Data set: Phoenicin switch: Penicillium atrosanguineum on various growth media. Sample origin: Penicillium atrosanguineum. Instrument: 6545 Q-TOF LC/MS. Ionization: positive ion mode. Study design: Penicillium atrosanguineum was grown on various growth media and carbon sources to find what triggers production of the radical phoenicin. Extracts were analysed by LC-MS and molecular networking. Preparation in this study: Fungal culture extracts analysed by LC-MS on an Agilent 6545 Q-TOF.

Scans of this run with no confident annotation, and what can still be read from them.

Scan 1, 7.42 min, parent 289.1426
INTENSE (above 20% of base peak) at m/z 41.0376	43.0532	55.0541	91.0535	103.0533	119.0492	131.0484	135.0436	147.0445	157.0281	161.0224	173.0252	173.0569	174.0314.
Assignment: Ion formula probably C17H21O4+. A better scan would help confirm this.
Peaks: 174.0314 C10H6O3+•; 161.0224 C9H5O3+; 147.0445 C9H7O2+; 135.0436 C8H7O2+; 131.0484 C9H7O+; 119.0492 C8H7O+; 103.0533 C8H7+; 91.0535 C7H7+; 55.0541 C4H7+; 43.0532 C3H7+; 41.0376 C3H5+

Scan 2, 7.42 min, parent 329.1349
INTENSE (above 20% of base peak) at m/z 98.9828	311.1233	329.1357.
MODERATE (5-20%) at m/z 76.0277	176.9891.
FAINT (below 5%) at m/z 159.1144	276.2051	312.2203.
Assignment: The ion is C17H22NaO5+. This ion alone may not settle the call.

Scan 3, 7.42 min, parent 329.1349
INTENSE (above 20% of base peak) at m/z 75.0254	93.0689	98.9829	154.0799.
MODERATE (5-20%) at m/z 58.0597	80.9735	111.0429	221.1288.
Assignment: Ion formula probably C17H22NaO5+. This ion alone may not settle the call.

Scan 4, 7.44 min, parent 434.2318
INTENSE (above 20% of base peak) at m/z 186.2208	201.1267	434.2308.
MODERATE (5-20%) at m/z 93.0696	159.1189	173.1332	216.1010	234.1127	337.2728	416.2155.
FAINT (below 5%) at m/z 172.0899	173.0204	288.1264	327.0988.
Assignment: Ion formula probably C27H32NO4+.
Peaks: 434.2308 C27H32NO4+ (precursor); 234.1127 C13H16NO3+; 216.1010 C13H14NO2+; 201.1267 C14H17O+; 173.1332 C13H17+; 93.0696 C7H9+

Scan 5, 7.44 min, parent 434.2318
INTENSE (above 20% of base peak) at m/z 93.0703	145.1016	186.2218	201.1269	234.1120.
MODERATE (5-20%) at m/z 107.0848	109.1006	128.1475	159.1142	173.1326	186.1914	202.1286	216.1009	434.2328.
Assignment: Ion formula probably C27H32NO4+.
Peaks: 434.2328 C27H32NO4+ (precursor); 234.1120 C13H16NO3+; 216.1009 C13H14NO2+; 201.1269 C14H17O+; 173.1326 C13H17+; 145.1016 C11H13+; 109.1006 C8H13+; 107.0848 C8H11+; 93.0703 C7H9+

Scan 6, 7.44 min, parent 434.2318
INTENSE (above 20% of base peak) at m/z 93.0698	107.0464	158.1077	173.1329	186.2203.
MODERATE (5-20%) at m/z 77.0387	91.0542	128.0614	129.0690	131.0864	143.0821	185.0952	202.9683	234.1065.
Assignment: Ion formula probably C27H32NO4+. A better scan would help confirm this.

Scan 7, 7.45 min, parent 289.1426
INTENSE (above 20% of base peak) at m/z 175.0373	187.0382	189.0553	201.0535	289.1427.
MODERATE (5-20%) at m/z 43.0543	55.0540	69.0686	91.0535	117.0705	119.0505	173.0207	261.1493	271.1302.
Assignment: Ion formula probably C17H21O4+. A better scan would help confirm this.

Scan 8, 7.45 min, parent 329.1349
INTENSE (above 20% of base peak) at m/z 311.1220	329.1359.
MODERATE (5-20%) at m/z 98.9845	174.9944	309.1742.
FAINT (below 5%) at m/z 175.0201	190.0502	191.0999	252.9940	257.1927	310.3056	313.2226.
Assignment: The ion is C17H22NaO5+. This ion alone may not settle the call.

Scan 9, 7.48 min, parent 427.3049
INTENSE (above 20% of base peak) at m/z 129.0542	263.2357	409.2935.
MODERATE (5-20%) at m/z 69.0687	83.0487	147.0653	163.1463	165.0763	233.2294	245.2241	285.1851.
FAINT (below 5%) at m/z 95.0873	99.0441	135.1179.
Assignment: Ion C24H43O6+, likely [M+H]+ of C24H42O6; structure open.
Peaks: 409.2935 C24H41O5+; 263.2357 C18H31O+; 165.0763 C6H13O5+; 147.0653 C6H11O4+; 129.0542 C6H9O3+; 99.0441 C5H7O2+; 83.0487 C5H7O+
Structure candidates for C24H42O6 [M+H]+, most likely first: CCCCCC=CCC=CCCCCCCCC(=O)OCC(O)C1OCC(O)C1O 0.33; CCCCCCC(O)CC=CCCCCCCCC(=O)OC1COC2C(O)COC12 0.08; CCCCCC=CCC=CCCCCCCCC(=O)OC(CO)C1OCC(O)C1O 0.05; something else 0.54

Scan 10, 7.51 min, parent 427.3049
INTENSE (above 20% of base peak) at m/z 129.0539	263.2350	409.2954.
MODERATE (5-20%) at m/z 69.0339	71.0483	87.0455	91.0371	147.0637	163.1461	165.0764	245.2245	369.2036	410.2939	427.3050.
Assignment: The ion is C24H43O6+. A better scan would help confirm this.
Peaks: 427.3050 C24H43O6+ (precursor); 409.2954 C24H41O5+; 165.0764 C6H13O5+; 129.0539 C6H9O3+; 71.0483 C4H7O+; 69.0339 C4H5O+
Structure candidates for C24H42O6 [M+H]+, most likely first: CCCCCC=CCC=CCCCCCCCC(=O)OCC(O)C1OCC(O)C1O 0.11; CCCCCC=CCC=CCCCCCCCC(=O)OC(CO)C1OCC(O)C1O 0.03; something else 0.86

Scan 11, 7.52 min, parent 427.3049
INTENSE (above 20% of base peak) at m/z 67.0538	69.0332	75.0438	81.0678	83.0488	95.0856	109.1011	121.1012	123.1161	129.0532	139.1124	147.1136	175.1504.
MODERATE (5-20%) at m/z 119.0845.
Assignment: Ion C24H43O6+, likely [M+H]+ of C24H42O6; structure open. Likely class: Fatty Acyls.
Peaks: 139.1124 C9H15O+; 123.1161 C9H15+; 121.1012 C9H13+; 119.0845 C9H11+; 109.1011 C8H13+; 95.0856 C7H11+; 83.0488 C5H7O+; 75.0438 C3H7O2+; 69.0332 C4H5O+; 67.0538 C5H7+
Structure candidates for C24H42O6 [M+H]+, most likely first: CCCCCC=CCC=CCCCCCCCC(=O)OCC(O)C1OCC(O)C1O 0.19; CCCCCC=CCC=CCCCCCCCC(=O)OC(CO)C1OCC(O)C1O 0.04; CCCCCCC(O)CC=CCCCCCCCC(=O)OC1COC2C(O)COC12 0.04; something else 0.73

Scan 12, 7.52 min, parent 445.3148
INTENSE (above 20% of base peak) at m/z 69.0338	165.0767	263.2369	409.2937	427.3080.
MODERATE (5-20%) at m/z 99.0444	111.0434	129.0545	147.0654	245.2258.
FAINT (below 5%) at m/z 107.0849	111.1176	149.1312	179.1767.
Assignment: Ion C24H45O7+, likely [M+H]+ of C24H44O7; structure open.
Peaks: 409.2937 C24H41O5+; 263.2369 C18H31O+; 147.0654 C6H11O4+; 129.0545 C6H9O3+; 111.0434 C6H7O2+; 99.0444 C5H7O2+; 69.0338 C4H5O+

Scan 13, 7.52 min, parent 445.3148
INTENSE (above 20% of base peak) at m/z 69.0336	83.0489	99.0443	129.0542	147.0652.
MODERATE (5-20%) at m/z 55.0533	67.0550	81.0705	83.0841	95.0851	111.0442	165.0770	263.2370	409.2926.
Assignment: A weak lead: FA 18:2 ester of mannitol, C24H44O7, [M+H]+.
Peaks: 409.2926 C24H41O5+; 263.2370 C18H31O+; 147.0652 C6H11O4+; 129.0542 C6H9O3+; 111.0442 C6H7O2+; 99.0443 C5H7O2+; 95.0851 C7H11+; 83.0489 C5H7O+; 81.0705 C6H9+; 69.0336 C4H5O+; 67.0550 C5H7+; 55.0533 C4H7+

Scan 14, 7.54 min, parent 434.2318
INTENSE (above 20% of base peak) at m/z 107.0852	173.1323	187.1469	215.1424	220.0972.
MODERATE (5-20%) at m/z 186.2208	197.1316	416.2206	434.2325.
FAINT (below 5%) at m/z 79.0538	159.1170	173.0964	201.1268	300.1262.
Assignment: [M+H]+ of C27H31NO4; best candidate, uncertain: fusaridione A, CC=C(C)C=C(C)C=CC=C(C)C=CC(=O)C1(C)C(=O)NC(Cc2ccc(O)cc2)C1=O.
Peaks: 434.2325 C27H32NO4+ (precursor); 416.2206 C27H30NO3+; 220.0972 C12H14NO3+; 215.1424 C15H19O+; 201.1268 C14H17O+; 197.1316 C15H17+; 173.1323 C13H17+; 159.1170 C12H15+; 107.0852 C8H11+; 79.0538 C6H7+
Structure candidates for C27H31NO4 [M+H]+, most likely first: fusaridione A, CC=C(C)C=C(C)C=CC=C(C)C=CC(=O)C1(C)C(=O)NC(Cc2ccc(O)cc2)C1=O 0.64; something else 0.36

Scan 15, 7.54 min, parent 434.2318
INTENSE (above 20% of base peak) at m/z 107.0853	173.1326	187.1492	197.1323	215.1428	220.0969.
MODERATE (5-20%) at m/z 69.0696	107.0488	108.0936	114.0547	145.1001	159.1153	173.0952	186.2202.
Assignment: [M+H]+ of C27H31NO4; best candidate, uncertain: fusaridione A, CC=C(C)C=C(C)C=CC=C(C)C=CC(=O)C1(C)C(=O)NC(Cc2ccc(O)cc2)C1=O.
Peaks: 220.0969 C12H14NO3+; 215.1428 C15H19O+; 197.1323 C15H17+; 173.1326 C13H17+; 173.0952 C12H13O+; 145.1001 C11H13+; 114.0547 C5H8NO2+; 107.0853 C8H11+; 107.0488 C7H7O+; 69.0696 C5H9+
Structure candidates for C27H31NO4 [M+H]+, most likely first: fusaridione A, CC=C(C)C=C(C)C=CC=C(C)C=CC(=O)C1(C)C(=O)NC(Cc2ccc(O)cc2)C1=O 0.64; something else 0.36

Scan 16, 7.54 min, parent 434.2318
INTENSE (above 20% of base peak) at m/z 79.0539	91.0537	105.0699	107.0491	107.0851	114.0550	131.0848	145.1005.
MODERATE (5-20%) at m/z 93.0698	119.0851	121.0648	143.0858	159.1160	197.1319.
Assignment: Ion formula probably C27H32NO4+.
Peaks: 197.1319 C15H17+; 159.1160 C12H15+; 145.1005 C11H13+; 143.0858 C11H11+; 131.0848 C10H11+; 121.0648 C8H9O+; 119.0851 C9H11+; 114.0550 C5H8NO2+; 107.0851 C8H11+; 107.0491 C7H7O+; 105.0699 C8H9+; 93.0698 C7H9+; 91.0537 C7H7+; 79.0539 C6H7+

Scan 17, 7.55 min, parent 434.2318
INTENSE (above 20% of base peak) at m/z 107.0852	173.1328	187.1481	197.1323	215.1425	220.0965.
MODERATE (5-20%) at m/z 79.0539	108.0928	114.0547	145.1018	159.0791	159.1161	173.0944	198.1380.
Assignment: [M+H]+ of C27H31NO4; best candidate, uncertain: fusaridione A, CC=C(C)C=C(C)C=CC=C(C)C=CC(=O)C1(C)C(=O)NC(Cc2ccc(O)cc2)C1=O.
Peaks: 220.0965 C12H14NO3+; 215.1425 C15H19O+; 197.1323 C15H17+; 187.1481 C14H19+; 173.1328 C13H17+; 159.1161 C12H15+; 145.1018 C11H13+; 114.0547 C5H8NO2+; 107.0852 C8H11+; 79.0539 C6H7+
Structure candidates for C27H31NO4 [M+H]+, most likely first: fusaridione A, CC=C(C)C=C(C)C=CC=C(C)C=CC(=O)C1(C)C(=O)NC(Cc2ccc(O)cc2)C1=O 0.63; something else 0.37

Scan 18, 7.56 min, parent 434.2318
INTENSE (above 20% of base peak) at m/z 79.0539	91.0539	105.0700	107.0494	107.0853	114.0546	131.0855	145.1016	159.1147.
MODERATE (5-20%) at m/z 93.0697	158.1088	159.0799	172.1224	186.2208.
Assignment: Ion formula probably C27H32NO4+.
Peaks: 159.0799 C11H11O+; 158.1088 C12H14+•; 145.1016 C11H13+; 131.0855 C10H11+; 114.0546 C5H8NO2+; 107.0853 C8H11+; 107.0494 C7H7O+; 105.0700 C8H9+; 93.0697 C7H9+; 91.0539 C7H7+; 79.0539 C6H7+

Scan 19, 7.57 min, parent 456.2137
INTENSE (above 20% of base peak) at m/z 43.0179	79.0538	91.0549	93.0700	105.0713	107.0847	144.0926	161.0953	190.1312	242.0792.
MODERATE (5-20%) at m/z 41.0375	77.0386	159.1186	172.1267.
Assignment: [M+Na]+ of C27H31NO4; best candidate, uncertain: fusaridione A, CC=C(C)C=C(C)C=CC=C(C)C=CC(=O)C1(C)C(=O)NC(Cc2ccc(O)cc2)C1=O. This ion alone may not settle the call.
Peaks: 242.0792 C12H13NNaO3+; 161.0953 C11H13O+; 144.0926 C11H12+•; 107.0847 C8H11+; 93.0700 C7H9+; 91.0549 C7H7+; 79.0538 C6H7+; 77.0386 C6H5+; 43.0179 C2H3O+

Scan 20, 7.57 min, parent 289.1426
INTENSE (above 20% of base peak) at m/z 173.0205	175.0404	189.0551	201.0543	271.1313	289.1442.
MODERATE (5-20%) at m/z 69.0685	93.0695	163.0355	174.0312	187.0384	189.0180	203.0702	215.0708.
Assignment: The ion is C17H21O4+.
Peaks: 289.1442 C17H21O4+ (precursor); 271.1313 C17H19O3+; 215.0708 C13H11O3+; 203.0702 C12H11O3+; 201.0543 C12H9O3+; 189.0551 C11H9O3+; 187.0384 C11H7O3+; 174.0312 C10H6O3+•; 93.0695 C7H9+

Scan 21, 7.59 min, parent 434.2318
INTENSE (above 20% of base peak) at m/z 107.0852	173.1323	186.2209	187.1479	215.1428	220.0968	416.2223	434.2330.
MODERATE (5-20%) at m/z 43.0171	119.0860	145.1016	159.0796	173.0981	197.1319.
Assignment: [M+H]+ of C27H31NO4; best candidate, uncertain: fusaridione A, CC=C(C)C=C(C)C=CC=C(C)C=CC(=O)C1(C)C(=O)NC(Cc2ccc(O)cc2)C1=O.
Peaks: 434.2330 C27H32NO4+ (precursor); 416.2223 C27H30NO3+; 220.0968 C12H14NO3+; 215.1428 C15H19O+; 197.1319 C15H17+; 187.1479 C14H19+; 173.1323 C13H17+; 159.0796 C11H11O+; 145.1016 C11H13+; 119.0860 C9H11+; 107.0852 C8H11+; 43.0171 C2H3O+
Structure candidates for C27H31NO4 [M+H]+, most likely first: fusaridione A, CC=C(C)C=C(C)C=CC=C(C)C=CC(=O)C1(C)C(=O)NC(Cc2ccc(O)cc2)C1=O 0.63; something else 0.37

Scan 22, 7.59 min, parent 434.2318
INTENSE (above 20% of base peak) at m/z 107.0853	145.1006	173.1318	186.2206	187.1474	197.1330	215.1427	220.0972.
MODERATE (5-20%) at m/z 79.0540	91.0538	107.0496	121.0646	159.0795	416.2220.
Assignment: [M+H]+ of C27H31NO4; best candidate, uncertain: fusaridione A, CC=C(C)C=C(C)C=CC=C(C)C=CC(=O)C1(C)C(=O)NC(Cc2ccc(O)cc2)C1=O.
Peaks: 416.2220 C27H30NO3+; 220.0972 C12H14NO3+; 215.1427 C15H19O+; 197.1330 C15H17+; 187.1474 C14H19+; 173.1318 C13H17+; 159.0795 C11H11O+; 145.1006 C11H13+; 121.0646 C8H9O+; 107.0853 C8H11+; 107.0496 C7H7O+; 91.0538 C7H7+; 79.0540 C6H7+
Structure candidates for C27H31NO4 [M+H]+, most likely first: fusaridione A, CC=C(C)C=C(C)C=CC=C(C)C=CC(=O)C1(C)C(=O)NC(Cc2ccc(O)cc2)C1=O 0.63; something else 0.37

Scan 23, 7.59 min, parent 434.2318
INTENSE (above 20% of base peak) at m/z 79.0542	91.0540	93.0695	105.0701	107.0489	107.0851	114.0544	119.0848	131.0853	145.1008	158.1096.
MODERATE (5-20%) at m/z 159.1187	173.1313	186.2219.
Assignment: Ion formula probably C27H32NO4+.
Peaks: 158.1096 C12H14+•; 145.1008 C11H13+; 131.0853 C10H11+; 119.0848 C9H11+; 114.0544 C5H8NO2+; 107.0851 C8H11+; 107.0489 C7H7O+; 105.0701 C8H9+; 93.0695 C7H9+; 91.0540 C7H7+; 79.0542 C6H7+

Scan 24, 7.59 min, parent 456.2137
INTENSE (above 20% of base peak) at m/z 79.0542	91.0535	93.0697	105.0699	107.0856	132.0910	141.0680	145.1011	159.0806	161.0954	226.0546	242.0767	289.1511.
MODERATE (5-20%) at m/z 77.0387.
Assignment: [M+Na]+ of C27H31NO4; best candidate, uncertain: fusaridione A, CC=C(C)C=C(C)C=CC=C(C)C=CC(=O)C1(C)C(=O)NC(Cc2ccc(O)cc2)C1=O. This ion alone may not settle the call.
Peaks: 161.0954 C11H13O+; 159.0806 C11H11O+; 145.1011 C11H13+; 107.0856 C8H11+; 105.0699 C8H9+; 93.0697 C7H9+; 91.0535 C7H7+; 79.0542 C6H7+; 77.0387 C6H5+

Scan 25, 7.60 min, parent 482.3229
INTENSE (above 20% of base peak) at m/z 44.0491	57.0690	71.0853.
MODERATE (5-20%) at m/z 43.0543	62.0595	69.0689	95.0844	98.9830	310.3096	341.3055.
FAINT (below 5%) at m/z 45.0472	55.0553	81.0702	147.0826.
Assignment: Likely the lipid LPE 18:0 (C23H48NO7P, [M+H]+).
Peaks: 341.3055 C21H41O3+; 310.3096 C20H40NO+; 81.0702 C6H9+; 71.0853 C5H11+; 69.0689 C5H9+; 62.0595 C2H8NO+; 57.0690 C4H9+; 44.0491 C2H6N+; 43.0543 C3H7+

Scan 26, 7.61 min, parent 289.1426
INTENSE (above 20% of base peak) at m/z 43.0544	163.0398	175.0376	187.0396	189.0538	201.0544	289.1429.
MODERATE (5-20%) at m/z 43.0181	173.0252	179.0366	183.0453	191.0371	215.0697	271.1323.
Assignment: The ion is C17H21O4+. A better scan would help confirm this.
Peaks: 289.1429 C17H21O4+ (precursor); 271.1323 C17H19O3+; 215.0697 C13H11O3+; 201.0544 C12H9O3+; 189.0538 C11H9O3+; 187.0396 C11H7O3+; 163.0398 C9H7O3+; 43.0544 C3H7+; 43.0181 C2H3O+

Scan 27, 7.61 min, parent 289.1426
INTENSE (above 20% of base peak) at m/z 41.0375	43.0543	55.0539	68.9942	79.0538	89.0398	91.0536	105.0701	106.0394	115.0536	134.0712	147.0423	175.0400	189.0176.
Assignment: The ion is C17H21O4+.

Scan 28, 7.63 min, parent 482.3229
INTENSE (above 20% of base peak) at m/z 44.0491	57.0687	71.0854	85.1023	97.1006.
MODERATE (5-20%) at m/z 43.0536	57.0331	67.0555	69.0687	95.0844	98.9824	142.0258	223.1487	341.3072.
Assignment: Likely the lipid LPE 18:0 (C23H48NO7P, [M+H]+).
Peaks: 223.1487 C17H19+; 142.0258 C2H9NO4P+; 97.1006 C7H13+; 71.0854 C5H11+; 57.0331 C3H5O+; 44.0491 C2H6N+; 43.0536 C3H7+

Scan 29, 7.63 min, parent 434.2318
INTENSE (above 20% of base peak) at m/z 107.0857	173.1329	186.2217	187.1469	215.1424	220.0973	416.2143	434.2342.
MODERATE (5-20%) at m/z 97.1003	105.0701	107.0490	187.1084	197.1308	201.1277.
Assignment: [M+H]+ of C27H31NO4; best candidate, uncertain: fusaridione A, CC=C(C)C=C(C)C=CC=C(C)C=CC(=O)C1(C)C(=O)NC(Cc2ccc(O)cc2)C1=O. Likely class: Prenol lipids.
Peaks: 434.2342 C27H32NO4+ (precursor); 220.0973 C12H14NO3+; 215.1424 C15H19O+; 201.1277 C14H17O+; 173.1329 C13H17+; 107.0857 C8H11+; 107.0490 C7H7O+; 105.0701 C8H9+; 97.1003 C7H13+
Structure candidates for C27H31NO4 [M+H]+, most likely first: fusaridione A, CC=C(C)C=C(C)C=CC=C(C)C=CC(=O)C1(C)C(=O)NC(Cc2ccc(O)cc2)C1=O 0.62; something else 0.38
